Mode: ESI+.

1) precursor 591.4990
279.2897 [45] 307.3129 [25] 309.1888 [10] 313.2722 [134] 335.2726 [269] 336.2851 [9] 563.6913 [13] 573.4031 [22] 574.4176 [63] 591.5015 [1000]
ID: Ion formula C35H68NaO5+; adduct and structure open. Another ion of the same compound would help confirm this. tR 23.4 min.

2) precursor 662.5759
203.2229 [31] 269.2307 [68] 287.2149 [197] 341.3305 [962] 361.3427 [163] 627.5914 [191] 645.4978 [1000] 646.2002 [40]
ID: Ion formula C41H76NO5+; adduct and structure open. A better scan would help confirm this. Some main peaks are unassigned, so the spectrum may be mixed. tR 23.5 min.

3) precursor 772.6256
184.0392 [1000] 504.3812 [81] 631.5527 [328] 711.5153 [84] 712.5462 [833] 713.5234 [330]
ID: Ion formula probably C44H87NO7P+. A better scan would help confirm this. tR 23.0 min.

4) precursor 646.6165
250.2541 [59][C17H32N+] 262.2547 [1000][C18H32N+] 264.2715 [72] 280.2657 [256][C18H34NO+] 306.1950 [41] 309.2562 [45] 333.0217 [44] 577.0378 [45] 628.6094 [91] 646.6101 [186][C42H80NO3+ precursor]
ID: C42H80NO3+; most likely C42H79NO3 as [M+H]+. No structure assigned. A better scan would help confirm this. tR 23.8 min.

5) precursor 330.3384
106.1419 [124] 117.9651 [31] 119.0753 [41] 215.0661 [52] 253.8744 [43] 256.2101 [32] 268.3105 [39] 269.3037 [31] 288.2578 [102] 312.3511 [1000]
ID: Ion formula probably C20H44NO2+. Some main peaks are unassigned, so the spectrum may be mixed. tR 23.2 min.

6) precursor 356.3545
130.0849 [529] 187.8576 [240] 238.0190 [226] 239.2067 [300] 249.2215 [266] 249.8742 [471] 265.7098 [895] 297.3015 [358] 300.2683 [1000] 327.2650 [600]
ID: Ion formula probably C22H46NO2+. Some main peaks are unassigned, so the spectrum may be mixed. tR 23.3 min.

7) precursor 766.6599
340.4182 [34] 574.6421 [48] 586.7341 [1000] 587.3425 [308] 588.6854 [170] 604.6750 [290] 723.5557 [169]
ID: Ion formula C46H88NO7+; adduct and structure open. A better scan would help confirm this. Some main peaks are unassigned, so the spectrum may be mixed. tR 23.7 min.

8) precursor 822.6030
120.9669 [528] 145.9987 [52][C2H6NNaO3P+] 164.0094 [1000][C2H8NNaO4P+] 184.0744 [44] 321.3170 [44][C22H41O+] 441.2400 [76][C21H39NaO6P+] 659.6016 [790][C43H79O4+] 681.5836 [898] 779.5612 [195][C43H81NaO8P+] 822.6129 [66][C45H86NNaO8P+ precursor]
ID: C45H86NNaO8P+; most likely C45H86NO8P as [M+Na]+. No structure assigned. Class: Glycerophospholipids. tR 23.6 min.

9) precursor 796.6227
146.9826 [684][C2H5NaO4P+] 184.0743 [24] 591.5745 [542][C39H75O3+] 613.5564 [270][C39H74NaO3+] 737.5497 [1000][C41H79NaO7P+]
ID: Ion formula probably C44H88NNaO7P+. Class: Glycerophospholipids. tR 23.2 min.

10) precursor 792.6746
120.9669 [29] 164.0094 [46] 184.0745 [36] 250.2546 [117][C17H32N+] 262.2546 [1000][C18H32N+] 264.2702 [132][C18H34N+] 280.2652 [111][C18H34NO+] 614.6272 [44][C42H80NO+] 630.6216 [33] 749.5496 [43]
ID: A weak lead: HexCer 42:2;O2, C48H91NO8, [M+H-H2O]+. tR 23.9 min.

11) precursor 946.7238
812.8738 [37] 835.8105 [46] 864.6754 [1000][C51H92O10+•] 927.8021 [42] 928.8822 [47] 929.7344 [31]
ID: Ion formula probably C52H100NO13+. A better scan would help confirm this. tR 23.3 min.

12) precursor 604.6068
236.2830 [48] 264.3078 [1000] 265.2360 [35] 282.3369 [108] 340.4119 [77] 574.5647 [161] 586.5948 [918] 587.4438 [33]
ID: Ion formula C40H78NO2+; adduct and structure open. A better scan would help confirm this. Some main peaks are unassigned, so the spectrum may be mixed. tR 23.8 min.

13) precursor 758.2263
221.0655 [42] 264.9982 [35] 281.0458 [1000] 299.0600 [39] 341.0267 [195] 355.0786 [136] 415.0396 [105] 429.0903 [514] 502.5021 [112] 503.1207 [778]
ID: Reads as siloxane background ion. A better scan would help confirm this. tR 23.0 min.

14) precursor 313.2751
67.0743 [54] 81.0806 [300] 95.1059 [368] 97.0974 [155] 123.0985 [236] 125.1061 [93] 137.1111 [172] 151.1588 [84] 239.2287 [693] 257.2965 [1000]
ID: Ion formula probably C19H37O3+. A better scan would help confirm this. Some main peaks are unassigned, so the spectrum may be mixed. tR 23.4 min.

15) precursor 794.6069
95.0861 [61][C7H11+] 146.9826 [1000][C2H5NaO4P+] 164.0093 [61][C2H8NNaO4P+] 279.2699 [135][C19H35O+] 307.3013 [185][C21H39O+] 589.5588 [182][C39H73O3+] 611.5407 [148][C39H72NaO3+] 653.5515 [58] 735.5342 [699][C41H77NaO7P+] 794.6079 [86][C44H86NNaO7P+ precursor]
ID: A weak lead: PC O-36:2, C44H86NO7P, [M+Na]+. tR 22.9 min.

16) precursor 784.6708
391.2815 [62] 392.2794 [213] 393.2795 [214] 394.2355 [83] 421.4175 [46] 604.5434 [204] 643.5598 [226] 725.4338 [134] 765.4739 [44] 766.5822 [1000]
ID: Ion formula probably C46H90NO8+. A better scan would help confirm this. Some main peaks are unassigned, so the spectrum may be mixed. tR 23.7 min.

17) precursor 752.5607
120.9668 [603] 145.9987 [140][C2H6NNaO3P+] 164.0094 [1000][C2H8NNaO4P+] 184.0744 [118] 279.2700 [419][C19H35O+] 469.2719 [300][C23H43NaO6P+] 589.5591 [337][C39H73O3+] 611.5410 [251][C39H72NaO3+] 709.5187 [922][C39H75NaO7P+] 752.5609 [127][C41H80NNaO7P+ precursor]
ID: Ion formula probably C41H80NNaO7P+. Class: Glycerophospholipids. A better scan would help confirm this. tR 23.1 min.

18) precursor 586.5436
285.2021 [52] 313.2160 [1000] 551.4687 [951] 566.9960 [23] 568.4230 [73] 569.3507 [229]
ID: Ion formula C35H72NO5+; adduct and structure open. A better scan would help confirm this. Some main peaks are unassigned, so the spectrum may be mixed. tR 23.4 min.

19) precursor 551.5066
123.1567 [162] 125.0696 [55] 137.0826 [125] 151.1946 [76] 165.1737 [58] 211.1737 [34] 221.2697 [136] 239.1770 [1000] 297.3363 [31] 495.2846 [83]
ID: Ion formula probably C35H67O4+. A better scan would help confirm this. Some main peaks are unassigned, so the spectrum may be mixed. tR 23.4 min.

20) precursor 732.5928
184.0746 [431][C5H15NO4P+] 336.3293 [122][C22H42NO+] 339.2916 [550][C21H39O3+] 340.2950 [1000] 341.2979 [562] 367.3230 [172][C23H43O3+] 368.3264 [340] 369.3293 [262] 393.2989 [144] 591.5751 [824][C39H75O3+]
ID: Ion formula probably C41H83NO7P+. Class: Glycerophospholipids. tR 23.3 min.

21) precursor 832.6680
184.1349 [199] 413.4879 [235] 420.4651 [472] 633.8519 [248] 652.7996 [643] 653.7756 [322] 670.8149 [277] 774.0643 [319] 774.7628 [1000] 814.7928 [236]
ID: Ion formula probably C48H91NNaO8+. Another ion of the same compound would help confirm this. tR 23.6 min.

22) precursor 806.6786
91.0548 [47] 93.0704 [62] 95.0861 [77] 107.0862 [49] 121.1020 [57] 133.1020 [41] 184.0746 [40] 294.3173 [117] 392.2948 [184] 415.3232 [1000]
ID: Small ions: 121.1020 C9H13+, 95.0861 C7H11+, 93.0704 C7H9+. tR 23.0 min.

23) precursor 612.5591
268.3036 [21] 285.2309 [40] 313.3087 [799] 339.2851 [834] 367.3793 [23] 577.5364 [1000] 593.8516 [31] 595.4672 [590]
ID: Ion formula C37H74NO5+; adduct and structure open. A better scan would help confirm this. Some main peaks are unassigned, so the spectrum may be mixed. tR 23.4 min.

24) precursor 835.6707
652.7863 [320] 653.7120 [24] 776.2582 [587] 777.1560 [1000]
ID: Ion formula probably C47H93N2NaO6P+. A better scan would help confirm this. Some main peaks are unassigned, so the spectrum may be mixed. tR 23.4 min.

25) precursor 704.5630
294.3311 [39] 313.2673 [1000] 341.2909 [33] 364.2993 [78][C19H43NO3P+] 686.5391 [556] 687.1928 [20]
ID: Ion formula probably C39H79NO7P+. tR 23.1 min.

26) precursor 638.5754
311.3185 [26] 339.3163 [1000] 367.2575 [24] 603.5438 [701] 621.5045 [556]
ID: Ion formula probably C39H76NO5+. tR 23.5 min.

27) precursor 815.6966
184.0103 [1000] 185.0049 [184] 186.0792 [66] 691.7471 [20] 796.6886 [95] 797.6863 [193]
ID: Ion formula probably C47H94N2O6P+. The selected precursor is its M+2 isotope peak. tR 23.6 min.

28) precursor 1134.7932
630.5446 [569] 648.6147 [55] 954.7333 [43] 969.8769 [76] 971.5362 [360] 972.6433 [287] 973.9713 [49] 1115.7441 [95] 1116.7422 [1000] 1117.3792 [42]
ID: Ion formula probably C60H112NO18+. A better scan would help confirm this. tR 22.9 min.

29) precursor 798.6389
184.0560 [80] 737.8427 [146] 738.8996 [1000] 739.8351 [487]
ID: Ion formula probably C46H89NO7P+. A better scan would help confirm this. Some main peaks are unassigned, so the spectrum may be mixed. tR 23.1 min.

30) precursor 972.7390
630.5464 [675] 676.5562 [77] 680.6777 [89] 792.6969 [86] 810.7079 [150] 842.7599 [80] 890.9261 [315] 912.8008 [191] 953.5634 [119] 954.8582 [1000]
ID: Ion formula probably C54H102NO13+. A better scan would help confirm this. tR 23.2 min.

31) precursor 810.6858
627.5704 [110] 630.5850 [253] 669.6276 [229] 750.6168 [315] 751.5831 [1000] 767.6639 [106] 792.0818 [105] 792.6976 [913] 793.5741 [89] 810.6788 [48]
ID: Ion formula probably C48H92NO8+. A better scan would help confirm this. Some main peaks are unassigned, so the spectrum may be mixed. tR 23.9 min.

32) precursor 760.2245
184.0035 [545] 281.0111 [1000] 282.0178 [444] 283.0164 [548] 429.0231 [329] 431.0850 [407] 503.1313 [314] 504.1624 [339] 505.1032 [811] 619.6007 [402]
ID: Reads as siloxane background ion. A better scan would help confirm this. tR 23.0 min.

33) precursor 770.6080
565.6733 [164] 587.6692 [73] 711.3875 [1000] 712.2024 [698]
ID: Ion formula C42H86NNaO7P+; adduct and structure open. A better scan would help confirm this. Some main peaks are unassigned, so the spectrum may be mixed. tR 23.0 min.

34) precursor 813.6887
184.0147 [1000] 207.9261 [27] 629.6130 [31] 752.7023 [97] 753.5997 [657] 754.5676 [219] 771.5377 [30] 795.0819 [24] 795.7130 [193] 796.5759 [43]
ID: Ion formula C47H94N2O6P+; adduct and structure open. A better scan would help confirm this. tR 23.9 min.

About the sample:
Source: Homo sapiens
Instrument: LTQ Orbitrap Velos
Preparation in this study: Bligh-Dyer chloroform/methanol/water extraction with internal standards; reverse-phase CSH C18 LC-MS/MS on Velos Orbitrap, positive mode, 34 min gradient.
Treatment: viral protein orf8 plasmid
Material: cells
Time: 48 h
Strain: HEK293T
Study: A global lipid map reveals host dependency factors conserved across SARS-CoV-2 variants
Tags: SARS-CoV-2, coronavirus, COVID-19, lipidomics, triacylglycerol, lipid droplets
